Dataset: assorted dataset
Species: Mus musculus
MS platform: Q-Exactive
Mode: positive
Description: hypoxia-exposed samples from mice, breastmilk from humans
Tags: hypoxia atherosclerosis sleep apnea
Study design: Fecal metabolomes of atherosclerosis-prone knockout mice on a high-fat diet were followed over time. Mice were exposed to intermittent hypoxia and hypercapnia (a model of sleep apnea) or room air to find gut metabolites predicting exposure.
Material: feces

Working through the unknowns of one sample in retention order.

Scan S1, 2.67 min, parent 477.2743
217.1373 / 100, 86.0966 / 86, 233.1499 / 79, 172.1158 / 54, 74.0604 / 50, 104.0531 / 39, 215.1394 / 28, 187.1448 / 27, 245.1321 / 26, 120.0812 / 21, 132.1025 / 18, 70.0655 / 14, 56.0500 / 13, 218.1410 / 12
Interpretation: Tentatively CCC(C)C(NC(=O)C(N)CCSC)C(=O)NC(C(=O)NC(CC(C)C)C(=O)O)C(C)O or a related isomer (C21H40N4O6S, [M+H]+). Likely class: Carboxylic acids and derivatives. (p = 0.52).
Annotated peaks: 233.1499 C10H21N2O4+; 217.1373 C10H21N2OS+; 215.1394 C10H19N2O3+; 187.1448 C9H19N2O2+; 172.1158 C9H18NS+; 132.1025 C6H14NO2+; 120.0812 C8H10N+; 104.0531 C4H10NS+; 86.0966 C5H12N+; 74.0604 C3H8NO+; 70.0655 C4H8N+; 56.0500 C3H6N+

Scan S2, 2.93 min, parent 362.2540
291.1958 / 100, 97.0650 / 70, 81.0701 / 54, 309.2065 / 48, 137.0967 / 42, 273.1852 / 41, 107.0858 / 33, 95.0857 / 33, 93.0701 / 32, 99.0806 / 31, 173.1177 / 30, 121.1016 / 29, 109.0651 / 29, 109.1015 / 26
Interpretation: Tentatively delta14-9-PhytoF, CCC(O)C=CC(O)C1CC(O)C(CCCCCCCC(=O)O)O1 or a related isomer (C18H32O6, [M+NH4]+). (p = 0.58).
Annotated peaks: 309.2065 C18H29O4+ loss of 2 H2O + NH3; 291.1958 C18H27O3+ loss of H9NO3; 273.1852 C18H25O2+ loss of H11NO4; 173.1177 C9H17O3+ loss of C9H19NO3; 137.0967 C9H13O+; 121.1016 C9H13+; 109.1015 C8H13+; 109.0651 C7H9O+; 107.0858 C8H11+; 99.0806 C6H11O+; 97.0650 C6H9O+; 95.0857 C7H11+; 93.0701 C7H9+; 81.0701 C6H9+
Ranked candidates for C18H32O6 [M+NH4]+: delta14-10-PhytoF, CCC(O)C=CC1OC(C(O)CCCCCCCC(=O)O)CC1O, p=13%; delta14-9-PhytoF, CCC(O)C=CC(O)C1CC(O)C(CCCCCCCC(=O)O)O1, p=9%; delta10-13-PhytoF, CCC1OC(C(O)C=CC(O)CCCCCCCC(=O)O)CC1O, p=4%; FA 18:2+4O, CCC(O)C1CC(O)C(C=CC(O)CCCCCCCC(=O)O)O1, p=4%; other, p=70%

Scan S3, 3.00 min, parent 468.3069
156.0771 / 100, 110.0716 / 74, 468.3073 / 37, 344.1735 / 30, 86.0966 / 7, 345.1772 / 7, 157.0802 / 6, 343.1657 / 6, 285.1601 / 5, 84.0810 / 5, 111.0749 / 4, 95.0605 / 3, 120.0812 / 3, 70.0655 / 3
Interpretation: Likely formula C24H41N3O6 ([M+H]+, ion C24H42N3O6+). A better scan would help confirm this. (p = 0.79).
Annotated peaks: 468.3073 precursor; 156.0771 C6H10N3O2+; 110.0716 C5H8N3+; 86.0966 C5H12N+; 84.0810 C5H10N+

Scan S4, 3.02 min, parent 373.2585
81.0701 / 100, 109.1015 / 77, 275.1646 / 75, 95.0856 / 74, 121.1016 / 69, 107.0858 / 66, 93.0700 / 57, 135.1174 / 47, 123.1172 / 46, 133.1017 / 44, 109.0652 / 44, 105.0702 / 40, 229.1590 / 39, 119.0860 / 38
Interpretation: Small ions: 135.1174 C10H15+, 133.1017 C10H13+, 123.1172 C9H15+, 121.1016 C9H13+, 119.0860 C9H11+, 109.1015 C8H13+, 109.0652 C7H9O+, 107.0858 C8H11+, 105.0702 C8H9+, 95.0856 C7H11+, 93.0700 C7H9+, 81.0701 C6H9+. Formula: undetermined. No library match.

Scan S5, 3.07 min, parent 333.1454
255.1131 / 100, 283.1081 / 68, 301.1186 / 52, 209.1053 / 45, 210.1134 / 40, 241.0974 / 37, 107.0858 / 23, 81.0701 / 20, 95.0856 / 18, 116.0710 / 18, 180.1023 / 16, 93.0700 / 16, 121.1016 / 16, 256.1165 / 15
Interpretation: Likely formula C17H20N2O5 ([M+H]+, ion C17H21N2O5+). A better scan would help confirm this. (p = 0.79).
Annotated peaks: 301.1186 C16H17N2O4+ loss of CH4O; 283.1081 C16H15N2O3+ loss of CH6O2; 255.1131 C15H15N2O2+ loss of C2H6O3; 241.0974 C14H13N2O2+ loss of C3H8O3; 210.1134 C11H16NO3+ loss of C6H5NO2; 209.1053 C11H15NO3+•; 180.1023 C10H14NO2+ loss of C7H7NO3; 121.1016 C9H13+; 116.0710 C5H10NO2+; 107.0858 C8H11+; 95.0856 C7H11+; 93.0700 C7H9+; 81.0701 C6H9+

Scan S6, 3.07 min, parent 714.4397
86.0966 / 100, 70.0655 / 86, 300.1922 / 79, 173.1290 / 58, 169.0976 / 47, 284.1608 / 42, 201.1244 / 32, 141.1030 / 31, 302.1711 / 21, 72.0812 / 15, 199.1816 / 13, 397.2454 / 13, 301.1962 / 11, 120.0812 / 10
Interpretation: Small ions: 173.1290 C8H17N2O2+, 169.0976 C8H13N2O2+, 141.1030 C7H13N2O+, 120.0812 C8H10N+, 86.0966 C5H12N+, 72.0812 C4H10N+, 70.0655 C4H8N+. Formula: undetermined. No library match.

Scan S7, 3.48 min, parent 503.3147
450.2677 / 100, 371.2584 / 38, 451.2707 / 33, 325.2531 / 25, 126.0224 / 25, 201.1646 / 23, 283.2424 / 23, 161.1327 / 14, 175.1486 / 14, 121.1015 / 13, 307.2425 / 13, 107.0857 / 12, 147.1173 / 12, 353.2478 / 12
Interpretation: [M+NH4]+ of C25H43NO6S; best candidate, uncertain: CC(CC(=O)NCCS(=O)(=O)O)C1CCC2C3C(O)CC4CC(O)CCC4(C)C3CCC12C. Likely class: Steroids and steroid derivatives. (p = 0.59).
Annotated peaks: 450.2677 C25H40NO4S+ loss of 2 H2O + NH3; 371.2584 C24H35O3+ loss of CH12N2O3S; 325.2531 C23H33O+ loss of C2H14N2O5S; 201.1646 C15H21+; 175.1486 C13H19+; 161.1327 C12H17+; 147.1173 C11H15+; 126.0224 C2H8NO3S+; 121.1015 C9H13+; 107.0857 C8H11+
Ranked candidates for C25H43NO6S [M+NH4]+: CC(CC(=O)NCCS(=O)(=O)O)C1CCC2C3C(O)CC4CC(O)CCC4(C)C3CCC12C, p=59%; CC(CC(=O)NCCS(=O)(=O)O)C1CCC2C1C(C)CC1C2C(O)CC2CC(O)CCC21C, p=8%; other, p=33%

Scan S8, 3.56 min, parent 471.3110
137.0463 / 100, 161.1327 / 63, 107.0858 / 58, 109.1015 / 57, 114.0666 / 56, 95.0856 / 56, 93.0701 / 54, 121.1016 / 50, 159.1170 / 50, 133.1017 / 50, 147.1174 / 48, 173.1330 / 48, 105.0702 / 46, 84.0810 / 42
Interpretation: Small ions: 173.1330 C13H17+, 161.1327 C12H17+, 159.1170 C12H15+, 147.1174 C11H15+, 137.0463 C5H5N4O+, 133.1017 C10H13+, 121.1016 C9H13+, 114.0666 C4H8N3O+, 109.1015 C8H13+, 107.0858 C8H11+, 105.0702 C8H9+, 95.0856 C7H11+, 93.0701 C7H9+, 84.0810 C5H10N+. Formula: undetermined. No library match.

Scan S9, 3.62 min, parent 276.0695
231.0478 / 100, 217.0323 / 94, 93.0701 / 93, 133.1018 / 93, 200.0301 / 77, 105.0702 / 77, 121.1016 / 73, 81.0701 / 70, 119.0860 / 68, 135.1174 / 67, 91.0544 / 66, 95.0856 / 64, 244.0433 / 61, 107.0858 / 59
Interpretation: Tentative composition C14H14NO3S+. A better scan would help confirm this. (p = 0.89).
Annotated peaks: 244.0433 C13H10NO2S+ loss of CH4O; 231.0478 C13H11O2S+ loss of CH3NO; 217.0323 C12H9O2S+ loss of C2H5NO; 200.0301 C12H8OS+•; 119.0860 C9H11+ loss of C5H3NO3S; 107.0858 C8H11+ loss of C6H3NO3S; 105.0702 C8H9+ loss of C6H5NO3S; 93.0701 C7H9+ loss of C7H5NO3S; 91.0544 C7H7+ loss of C7H7NO3S; 81.0701 C6H9+ loss of C8H5NO3S

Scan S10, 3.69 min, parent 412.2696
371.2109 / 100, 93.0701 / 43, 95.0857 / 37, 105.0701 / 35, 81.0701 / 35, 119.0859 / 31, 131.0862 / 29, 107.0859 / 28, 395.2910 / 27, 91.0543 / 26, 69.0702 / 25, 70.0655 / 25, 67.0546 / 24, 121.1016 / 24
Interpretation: Ion formula C22H38NO6+; adduct and structure open. (p = 1.00).
Annotated peaks: 131.0862 C10H11+; 121.1016 C9H13+; 119.0859 C9H11+; 107.0859 C8H11+; 105.0701 C8H9+; 95.0857 C7H11+; 93.0701 C7H9+; 91.0543 C7H7+; 81.0701 C6H9+; 69.0702 C5H9+; 67.0546 C5H7+

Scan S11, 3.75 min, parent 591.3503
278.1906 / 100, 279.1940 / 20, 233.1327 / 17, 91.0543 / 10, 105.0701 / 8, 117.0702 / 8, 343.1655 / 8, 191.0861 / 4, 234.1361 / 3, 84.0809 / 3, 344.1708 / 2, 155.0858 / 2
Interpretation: Small ions: 117.0702 C9H9+, 105.0701 C8H9+, 91.0543 C7H7+. Formula: undetermined. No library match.

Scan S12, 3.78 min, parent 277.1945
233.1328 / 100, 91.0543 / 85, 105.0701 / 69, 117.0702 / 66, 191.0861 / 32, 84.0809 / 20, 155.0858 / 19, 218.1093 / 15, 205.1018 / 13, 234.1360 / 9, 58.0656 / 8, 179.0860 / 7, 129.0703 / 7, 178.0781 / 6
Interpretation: Reads as calcium adduct ion (CaC15H29N2+). (p = 0.51)

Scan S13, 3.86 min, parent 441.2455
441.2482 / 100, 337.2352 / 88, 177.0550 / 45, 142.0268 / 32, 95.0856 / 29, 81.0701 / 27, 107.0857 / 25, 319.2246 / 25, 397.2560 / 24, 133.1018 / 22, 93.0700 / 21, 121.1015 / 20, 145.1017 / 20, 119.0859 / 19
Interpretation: Precursor loses CO2 to 397.2560. Small ions: 145.1017 C11H13+, 133.1018 C10H13+, 121.1015 C9H13+, 119.0859 C9H11+, 107.0857 C8H11+, 95.0856 C7H11+, 93.0700 C7H9+, 81.0701 C6H9+. Formula: undetermined. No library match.

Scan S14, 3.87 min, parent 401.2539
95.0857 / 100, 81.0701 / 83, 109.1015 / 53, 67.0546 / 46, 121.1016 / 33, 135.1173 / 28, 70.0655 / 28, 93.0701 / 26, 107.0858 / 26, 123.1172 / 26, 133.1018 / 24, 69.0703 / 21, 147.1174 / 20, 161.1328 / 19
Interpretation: Small ions: 161.1328 C12H17+, 147.1174 C11H15+, 135.1173 C10H15+, 133.1018 C10H13+, 123.1172 C9H15+, 121.1016 C9H13+, 109.1015 C8H13+, 107.0858 C8H11+, 95.0857 C7H11+, 93.0701 C7H9+, 81.0701 C6H9+, 70.0655 C4H8N+, 69.0703 C5H9+, 67.0546 C5H7+. Formula: undetermined. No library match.

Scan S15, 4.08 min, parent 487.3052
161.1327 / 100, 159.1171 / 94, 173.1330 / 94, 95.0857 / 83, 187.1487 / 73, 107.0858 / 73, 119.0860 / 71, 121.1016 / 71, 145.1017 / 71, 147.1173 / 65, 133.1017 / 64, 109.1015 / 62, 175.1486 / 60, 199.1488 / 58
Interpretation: Tentative composition C29H43O6+. A better scan would help confirm this. (p = 0.72).
Annotated peaks: 199.1488 C15H19+; 187.1487 C14H19+; 175.1486 C13H19+; 173.1330 C13H17+; 161.1327 C12H17+; 159.1171 C12H15+; 147.1173 C11H15+; 145.1017 C11H13+; 133.1017 C10H13+; 121.1016 C9H13+; 119.0860 C9H11+; 109.1015 C8H13+; 107.0858 C8H11+; 95.0857 C7H11+
